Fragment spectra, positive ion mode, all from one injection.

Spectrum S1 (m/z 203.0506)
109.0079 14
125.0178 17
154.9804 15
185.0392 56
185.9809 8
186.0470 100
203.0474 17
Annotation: Tentative composition C12H11OS+. A better scan would help confirm this. Much of the strong signal is not assigned to this ion. Eluted at 249 s.

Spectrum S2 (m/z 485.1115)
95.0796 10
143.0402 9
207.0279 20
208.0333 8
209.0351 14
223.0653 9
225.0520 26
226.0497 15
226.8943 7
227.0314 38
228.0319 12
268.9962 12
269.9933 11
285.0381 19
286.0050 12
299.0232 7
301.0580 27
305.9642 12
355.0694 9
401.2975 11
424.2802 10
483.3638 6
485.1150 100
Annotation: Tentative composition C23H21F3N2NaO3S+. This ion alone may not settle the call. Eluted at 431 s.

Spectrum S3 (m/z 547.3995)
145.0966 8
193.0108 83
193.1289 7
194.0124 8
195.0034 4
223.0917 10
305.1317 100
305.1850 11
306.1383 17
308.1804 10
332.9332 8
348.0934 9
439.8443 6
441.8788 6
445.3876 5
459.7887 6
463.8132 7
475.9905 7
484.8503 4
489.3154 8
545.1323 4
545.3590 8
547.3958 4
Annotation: Likely formula C33H54O6 ([M+H]+, ion C33H55O6+). Much of the strong signal is not assigned to this ion. Eluted at 591 s.

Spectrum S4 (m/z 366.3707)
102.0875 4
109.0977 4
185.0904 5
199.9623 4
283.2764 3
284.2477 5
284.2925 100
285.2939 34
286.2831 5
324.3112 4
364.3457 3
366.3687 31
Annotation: The ion is C24H48NO+. A better scan would help confirm this. Eluted at 528 s.
Ranked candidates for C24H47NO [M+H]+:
N-cyclohexyloctadecanamide, CCCCCCCCCCCCCCCCCC(=O)NC1CCCCC1 (21%)
N-(3-ethylcyclobutyl)octadecanamide, CCCCCCCCCCCCCCCCCC(=O)NC1CC(CC)C1 (3%)
none of these (76%)
Fragment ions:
m/z 284.2925 C18H38NO+
m/z 366.3687 C24H48NO+ (precursor)

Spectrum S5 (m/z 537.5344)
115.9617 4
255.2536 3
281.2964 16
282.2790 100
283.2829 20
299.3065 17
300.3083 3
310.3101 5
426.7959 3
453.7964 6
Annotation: Tentatively N-[2-(hexadecanoylamino)ethyl]hexadecanamide, CCCCCCCCCCCCCCCC(=O)NCCNC(=O)CCCCCCCCCCCCCCC or a related isomer (C34H68N2O2, [M+H]+). A better scan would help confirm this. Eluted at 626 s.
Ranked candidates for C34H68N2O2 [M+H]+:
N-[2-(hexadecanoylamino)ethyl]hexadecanamide, CCCCCCCCCCCCCCCC(=O)NCCNC(=O)CCCCCCCCCCCCCCC (59%)
none of these (41%)
Fragment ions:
m/z 281.2964 C18H37N2+
m/z 282.2790 C18H36NO+
m/z 299.3065 C18H39N2O+
m/z 310.3101 C20H40NO+

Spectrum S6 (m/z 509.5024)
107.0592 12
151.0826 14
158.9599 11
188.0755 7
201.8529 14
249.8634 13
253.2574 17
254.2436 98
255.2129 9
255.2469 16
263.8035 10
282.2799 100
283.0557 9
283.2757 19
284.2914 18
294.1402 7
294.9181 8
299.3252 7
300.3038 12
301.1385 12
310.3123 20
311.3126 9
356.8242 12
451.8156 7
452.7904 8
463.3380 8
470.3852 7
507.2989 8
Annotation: The ion is C32H65N2O2+. A better scan would help confirm this. Much of the strong signal is not assigned to this ion. Eluted at 584 s.

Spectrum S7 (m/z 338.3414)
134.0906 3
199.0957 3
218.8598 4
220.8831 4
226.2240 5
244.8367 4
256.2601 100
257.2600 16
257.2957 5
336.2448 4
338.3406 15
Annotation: The ion is C22H44NO+. A better scan would help confirm this. Much of the strong signal is not assigned to this ion. Eluted at 500 s.

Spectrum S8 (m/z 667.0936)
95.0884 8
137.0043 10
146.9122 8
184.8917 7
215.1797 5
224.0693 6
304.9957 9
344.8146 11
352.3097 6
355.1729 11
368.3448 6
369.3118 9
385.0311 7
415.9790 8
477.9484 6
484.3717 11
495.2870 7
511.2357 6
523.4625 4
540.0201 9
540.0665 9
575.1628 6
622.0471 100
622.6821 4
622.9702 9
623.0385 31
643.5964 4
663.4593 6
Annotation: Tentative composition C25H20Cl2F7N8O2+. Eluted at 494 s.
Fragment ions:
m/z 623.0385 C22H12Cl2F7N8O2+

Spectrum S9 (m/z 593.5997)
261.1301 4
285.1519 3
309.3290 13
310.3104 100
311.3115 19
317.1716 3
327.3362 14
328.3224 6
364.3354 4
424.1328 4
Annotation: Likely formula C38H76N2O2 ([M+H]+, ion C38H77N2O2+). A better scan would help confirm this. Eluted at 573 s.
Ranked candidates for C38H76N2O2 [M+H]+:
CCCCCCCCCCCCCCCCCC(=O)NCCNC(=O)CCCCCCCCCCCCCCCCC (31%)
CC(C)CCCCCCCCCCCCCCC(=O)NCCNC(=O)CCCCCCCCCCCCCCC(C)C (5%)
none of these (64%)
Fragment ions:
m/z 310.3104 C20H40NO+
m/z 327.3362 C20H43N2O+
m/z 328.3224 C20H42NO2+

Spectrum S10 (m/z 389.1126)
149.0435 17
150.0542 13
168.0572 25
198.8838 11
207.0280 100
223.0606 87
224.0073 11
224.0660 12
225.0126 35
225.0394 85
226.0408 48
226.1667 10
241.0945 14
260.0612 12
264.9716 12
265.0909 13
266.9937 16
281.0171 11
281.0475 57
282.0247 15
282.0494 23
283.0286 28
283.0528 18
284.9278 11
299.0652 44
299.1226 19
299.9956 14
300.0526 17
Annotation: No formula scored well. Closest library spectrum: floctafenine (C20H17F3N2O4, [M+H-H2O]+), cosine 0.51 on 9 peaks; too weak to name it. Eluted at 389 s.

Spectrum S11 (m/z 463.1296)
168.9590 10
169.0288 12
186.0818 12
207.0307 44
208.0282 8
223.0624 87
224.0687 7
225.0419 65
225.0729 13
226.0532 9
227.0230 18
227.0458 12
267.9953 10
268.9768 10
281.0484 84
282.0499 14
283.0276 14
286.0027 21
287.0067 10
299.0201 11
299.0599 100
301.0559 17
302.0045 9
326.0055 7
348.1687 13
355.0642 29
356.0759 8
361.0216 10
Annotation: No formula scored well. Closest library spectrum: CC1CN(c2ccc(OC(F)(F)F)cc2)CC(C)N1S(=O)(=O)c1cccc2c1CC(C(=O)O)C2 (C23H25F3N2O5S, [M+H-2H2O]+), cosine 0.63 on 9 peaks; too weak to name it. Eluted at 431 s.

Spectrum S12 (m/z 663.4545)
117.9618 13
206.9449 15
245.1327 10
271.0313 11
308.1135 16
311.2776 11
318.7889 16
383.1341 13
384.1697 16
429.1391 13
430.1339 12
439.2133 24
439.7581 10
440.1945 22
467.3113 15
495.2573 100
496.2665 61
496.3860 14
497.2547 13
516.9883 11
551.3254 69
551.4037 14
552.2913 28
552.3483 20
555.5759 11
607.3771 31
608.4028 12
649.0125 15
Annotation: The ion is C42H64O4P+. Much of the strong signal is not assigned to this ion. Eluted at 622 s.

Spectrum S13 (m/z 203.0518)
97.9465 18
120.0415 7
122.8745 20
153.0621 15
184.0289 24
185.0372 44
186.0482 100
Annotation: The ion is C12H11OS+. A better scan would help confirm this. Much of the strong signal is not assigned to this ion. Eluted at 248 s.

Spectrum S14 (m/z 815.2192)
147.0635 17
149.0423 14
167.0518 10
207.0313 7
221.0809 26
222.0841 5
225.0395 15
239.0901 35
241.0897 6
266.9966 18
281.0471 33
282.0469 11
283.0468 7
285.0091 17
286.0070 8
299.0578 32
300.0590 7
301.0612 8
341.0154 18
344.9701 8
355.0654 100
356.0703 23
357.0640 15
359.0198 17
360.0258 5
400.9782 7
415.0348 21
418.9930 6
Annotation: Likely siloxane background ion. Eluted at 571 s.

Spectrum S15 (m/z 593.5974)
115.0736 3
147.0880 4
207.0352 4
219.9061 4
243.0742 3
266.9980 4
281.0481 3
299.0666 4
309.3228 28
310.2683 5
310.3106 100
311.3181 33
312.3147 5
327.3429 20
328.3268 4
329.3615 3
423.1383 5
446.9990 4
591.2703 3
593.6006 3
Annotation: Likely formula C38H76N2O2 ([M+H]+, ion C38H77N2O2+). A better scan would help confirm this. Eluted at 572 s.
Ranked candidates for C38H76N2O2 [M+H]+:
CCCCCCCCCCCCCCCCCC(=O)NCCNC(=O)CCCCCCCCCCCCCCCCC (31%)
CC(C)CCCCCCCCCCCCCCC(=O)NCCNC(=O)CCCCCCCCCCCCCCC(C)C (5%)
none of these (64%)
Fragment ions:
m/z 310.3106 C20H40NO+
m/z 593.6006 C38H77N2O2+ (precursor)

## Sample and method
Instrument: maXis
Run details: method: reverse phase C18, ESI positive, maXis Q-TOF; run type: blank
Title: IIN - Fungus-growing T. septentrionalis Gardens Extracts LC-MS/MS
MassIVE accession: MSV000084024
